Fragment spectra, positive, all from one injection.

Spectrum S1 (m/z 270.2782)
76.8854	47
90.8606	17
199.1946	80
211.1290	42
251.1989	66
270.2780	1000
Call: Best ion formula, uncertain: C17H36NO+. A better scan would help confirm this. Retention 9.4 min.

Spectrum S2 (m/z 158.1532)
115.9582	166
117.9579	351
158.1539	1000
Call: Best ion formula, uncertain: C9H20NO+. A better scan would help confirm this. Retention 9.4 min.

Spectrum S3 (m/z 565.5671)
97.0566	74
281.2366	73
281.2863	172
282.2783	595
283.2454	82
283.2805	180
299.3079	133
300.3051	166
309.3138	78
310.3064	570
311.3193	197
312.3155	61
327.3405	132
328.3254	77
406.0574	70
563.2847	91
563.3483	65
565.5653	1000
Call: [M+H]+ of C36H72N2O2; a weak lead is N-[2-(hexadecanoylamino)ethyl]octadecanamide, CCCCCCCCCCCCCCCCCC(=O)NCCNC(=O)CCCCCCCCCCCCCCC or something close to it. A better scan would help confirm this. Retention 9.7 min.
Possible structures for C36H72N2O2 [M+H]+ (probability): N-[2-(hexadecanoylamino)ethyl]octadecanamide, CCCCCCCCCCCCCCCCCC(=O)NCCNC(=O)CCCCCCCCCCCCCCC: 69% | other: 31%
Assigned peaks: 565.5653 C36H73N2O2+ (precursor) | 310.3064 C20H40NO+ | 309.3138 C21H41O+ | 299.3079 C18H39N2O+ | 282.2783 C18H36NO+ | 281.2863 C19H37O+

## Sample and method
Organism or sample type: Staphylococcus epidermidis
Instrument: maXis
Medium: Tryptic Soy Broth
Setting: healthy human skin isolate
Extract: methanol
Material: bacterial culture supernatant extract
Project: Staphylococcus healthy skin isolates
MassIVE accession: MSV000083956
